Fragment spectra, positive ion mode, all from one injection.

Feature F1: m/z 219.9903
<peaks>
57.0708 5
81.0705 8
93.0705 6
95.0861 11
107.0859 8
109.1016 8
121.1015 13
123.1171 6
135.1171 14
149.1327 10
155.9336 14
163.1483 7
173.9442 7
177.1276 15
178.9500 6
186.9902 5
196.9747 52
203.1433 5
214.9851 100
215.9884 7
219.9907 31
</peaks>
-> Unassigned. tR 4.6 min.

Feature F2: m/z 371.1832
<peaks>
111.0421 23 = C4H8NaO2+
129.0552 8 = C6H9O3+
147.0652 7 = C6H11O4+
259.0580 100 = C12H12NaO5+ (C8H16 lost)
260.0613 12
310.2741 18
327.0785 9
328.0817 52
329.0840 8
371.1833 66 = C20H28NaO5+ (precursor)
</peaks>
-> Tentative composition C20H28NaO5+. Estimated probability 0.66. tR 4.7 min.

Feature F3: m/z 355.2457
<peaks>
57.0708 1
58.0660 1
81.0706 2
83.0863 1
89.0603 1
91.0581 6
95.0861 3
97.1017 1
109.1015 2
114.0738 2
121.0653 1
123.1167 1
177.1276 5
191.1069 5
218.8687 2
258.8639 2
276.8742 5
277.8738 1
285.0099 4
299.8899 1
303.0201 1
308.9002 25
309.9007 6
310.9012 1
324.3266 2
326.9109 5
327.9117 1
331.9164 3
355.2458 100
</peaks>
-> Small ions: 121.0653 C8H9O+, 109.1015 C8H13+, 95.0861 C7H11+, 81.0706 C6H9+. tR 4.7 min.

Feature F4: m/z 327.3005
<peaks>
57.0707 56 = C4H9+
98.9847 23
99.0922 100 = C5H11N2+
100.0762 60 = C5H10NO+
105.0339 24 = C7H5O+
117.1026 32 = C5H13N2O+
149.0234 10
193.9940 4
196.9749 4
203.9992 24
213.0041 4
214.9850 7
235.0265 18
243.0587 26
253.0371 15
257.0118 6
268.2637 50 = C17H34NO+ (C2H5NO lost)
269.2675 9
271.0478 11
281.0321 6
282.2799 7 = C18H36NO+ (CH3NO lost)
296.2954 24
297.2979 5
299.3056 11 = C18H39N2O+ (CO lost)
319.0111 12
</peaks>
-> Likely formula C19H38N2O2 ([M+H]+, ion C19H39N2O2+). Estimated probability 0.89. tR 4.6 min.

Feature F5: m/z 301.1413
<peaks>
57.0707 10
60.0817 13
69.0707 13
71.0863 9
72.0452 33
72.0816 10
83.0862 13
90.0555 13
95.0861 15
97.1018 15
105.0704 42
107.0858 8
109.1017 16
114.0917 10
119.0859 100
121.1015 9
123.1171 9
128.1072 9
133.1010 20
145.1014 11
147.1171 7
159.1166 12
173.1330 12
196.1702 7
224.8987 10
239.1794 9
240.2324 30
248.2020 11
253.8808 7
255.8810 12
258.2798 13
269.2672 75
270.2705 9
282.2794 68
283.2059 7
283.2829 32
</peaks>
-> Tentative composition C16H22NaO4+. tR 4.7 min.

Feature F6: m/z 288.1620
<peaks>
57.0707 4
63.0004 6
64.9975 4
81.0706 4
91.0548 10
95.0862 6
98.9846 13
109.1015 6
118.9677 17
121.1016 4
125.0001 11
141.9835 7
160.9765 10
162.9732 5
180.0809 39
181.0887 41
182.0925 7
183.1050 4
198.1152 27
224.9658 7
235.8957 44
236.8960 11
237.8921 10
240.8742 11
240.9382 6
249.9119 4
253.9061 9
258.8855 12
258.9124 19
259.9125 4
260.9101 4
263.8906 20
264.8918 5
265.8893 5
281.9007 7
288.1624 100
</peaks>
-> Small ions: 121.1016 C9H13+, 109.1015 C8H13+, 95.0862 C7H11+, 91.0548 C7H7+, 81.0706 C6H9+, 57.0707 C4H9+. Often a marker: 91.0548 (benzyl or tropylium); isomers are possible. tR 4.6 min.

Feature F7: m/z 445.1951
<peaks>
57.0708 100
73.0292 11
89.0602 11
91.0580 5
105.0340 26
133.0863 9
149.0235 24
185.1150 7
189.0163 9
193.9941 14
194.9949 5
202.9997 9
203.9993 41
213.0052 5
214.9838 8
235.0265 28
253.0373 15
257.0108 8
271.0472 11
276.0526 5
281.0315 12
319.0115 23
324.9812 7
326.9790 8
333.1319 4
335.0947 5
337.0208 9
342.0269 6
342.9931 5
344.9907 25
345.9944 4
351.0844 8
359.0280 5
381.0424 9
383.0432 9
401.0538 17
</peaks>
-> Small ions: 133.0863 C6H13O3+, 89.0602 C4H9O2+, 73.0292 C3H5O2+. tR 4.6 min.

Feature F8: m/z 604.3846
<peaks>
69.0708 4 = C5H9+
81.0705 5 = C6H9+
83.0861 5 = C6H11+
86.0971 5
87.0447 43 = C4H7O2+
95.0859 8 = C7H11+
97.1016 5 = C7H13+
104.1074 10
109.1016 4 = C8H13+
121.0650 10 = C8H9O+
163.0755 12 = C10H11O2+
177.1276 100 = C12H17O+
178.1309 9
207.1018 54 = C12H15O3+
208.1053 5
217.1228 5 = C14H17O2+
219.1383 8 = C14H19O2+
263.1644 37 = C16H23O3+
264.1682 4
268.0043 9
</peaks>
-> [M+NH4]+ of C34H50O8, probably Cc1cc(CCC(=O)OCCOCCOCCOC(=O)CCc2cc(C)c(O)c(C(C)(C)C)c2)cc(C(C)(C)C)c1O. Estimated probability 0.82. tR 4.5 min.
Ranked candidates for C34H50O8 [M+NH4]+: Cc1cc(CCC(=O)OCCOCCOCCOC(=O)CCc2cc(C)c(O)c(C(C)(C)C)c2)cc(C(C)(C)C)c1O, p=82% | none of these, p=18%

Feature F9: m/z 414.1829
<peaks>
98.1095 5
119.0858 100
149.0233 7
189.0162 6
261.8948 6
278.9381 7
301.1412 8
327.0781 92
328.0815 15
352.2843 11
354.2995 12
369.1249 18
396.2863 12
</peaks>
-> Small ions: 119.0858 C9H11+. Candidate ion formulas, none certain: C24H29ClNO3+ (score 0.08, explains 60%). tR 4.7 min.

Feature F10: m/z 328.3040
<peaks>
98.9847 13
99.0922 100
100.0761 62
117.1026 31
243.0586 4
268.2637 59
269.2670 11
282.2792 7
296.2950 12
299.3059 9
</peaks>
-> Likely formula C19H38N2O2 ([M+H]+, ion C19H39N2O2+). What was isolated is the M+1 isotope of that ion. Estimated probability 0.79. tR 4.6 min.

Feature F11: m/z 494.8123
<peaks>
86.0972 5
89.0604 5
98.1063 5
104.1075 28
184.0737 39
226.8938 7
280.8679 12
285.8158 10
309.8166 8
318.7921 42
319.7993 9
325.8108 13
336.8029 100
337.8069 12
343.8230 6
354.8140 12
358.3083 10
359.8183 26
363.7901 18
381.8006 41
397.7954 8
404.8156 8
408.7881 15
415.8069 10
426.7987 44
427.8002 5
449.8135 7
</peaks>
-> Likely inorganic or metal-containing ion. Estimated probability 0.80. tR 4.7 min.

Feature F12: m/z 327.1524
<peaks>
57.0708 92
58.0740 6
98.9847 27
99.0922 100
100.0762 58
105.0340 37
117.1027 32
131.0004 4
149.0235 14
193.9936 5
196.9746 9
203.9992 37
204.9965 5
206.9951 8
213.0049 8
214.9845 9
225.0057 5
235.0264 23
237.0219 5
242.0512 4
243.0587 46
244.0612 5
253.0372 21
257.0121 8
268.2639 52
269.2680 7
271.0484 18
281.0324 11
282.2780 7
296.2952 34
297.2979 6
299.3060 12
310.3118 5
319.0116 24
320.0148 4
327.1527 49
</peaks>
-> Small ions: 117.1027 C5H13N2O+, 100.0762 C5H10NO+, 99.0922 C5H11N2+. tR 4.6 min.

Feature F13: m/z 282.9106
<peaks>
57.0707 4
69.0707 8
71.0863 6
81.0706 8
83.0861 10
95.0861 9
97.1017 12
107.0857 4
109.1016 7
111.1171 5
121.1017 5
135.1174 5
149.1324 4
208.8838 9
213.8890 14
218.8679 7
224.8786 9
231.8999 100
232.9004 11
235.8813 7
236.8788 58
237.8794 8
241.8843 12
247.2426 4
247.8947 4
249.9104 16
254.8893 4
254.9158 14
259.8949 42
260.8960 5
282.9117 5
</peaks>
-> Likely inorganic or metal-containing ion. Estimated probability 0.80. tR 4.7 min.

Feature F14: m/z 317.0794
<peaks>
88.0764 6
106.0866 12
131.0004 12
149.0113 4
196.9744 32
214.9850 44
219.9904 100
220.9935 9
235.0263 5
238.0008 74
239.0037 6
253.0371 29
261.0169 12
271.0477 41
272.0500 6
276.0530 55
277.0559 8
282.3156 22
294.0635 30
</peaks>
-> Neutral losses: C4H8 to 261.0169. Small ions: 106.0866 C4H12NO2+, 88.0764 C4H10NO+. tR 4.6 min.

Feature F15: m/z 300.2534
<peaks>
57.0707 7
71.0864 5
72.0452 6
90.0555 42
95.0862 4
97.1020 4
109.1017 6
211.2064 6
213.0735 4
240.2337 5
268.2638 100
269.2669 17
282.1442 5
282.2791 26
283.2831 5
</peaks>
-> Likely formula C17H33NO3 ([M+H]+, ion C17H34NO3+). tR 4.6 min.

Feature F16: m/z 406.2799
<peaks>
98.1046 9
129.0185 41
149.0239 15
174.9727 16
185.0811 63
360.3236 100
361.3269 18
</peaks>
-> Composition C20H40NO7+; not identified further. A better scan would help confirm this. tR 4.5 min.

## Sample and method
Organism: Mus musculus
Mass spectrometer: Q Exactive Plus
Treatment: acetamiprid
Strain: Neuro-2a
Material: cells
Title: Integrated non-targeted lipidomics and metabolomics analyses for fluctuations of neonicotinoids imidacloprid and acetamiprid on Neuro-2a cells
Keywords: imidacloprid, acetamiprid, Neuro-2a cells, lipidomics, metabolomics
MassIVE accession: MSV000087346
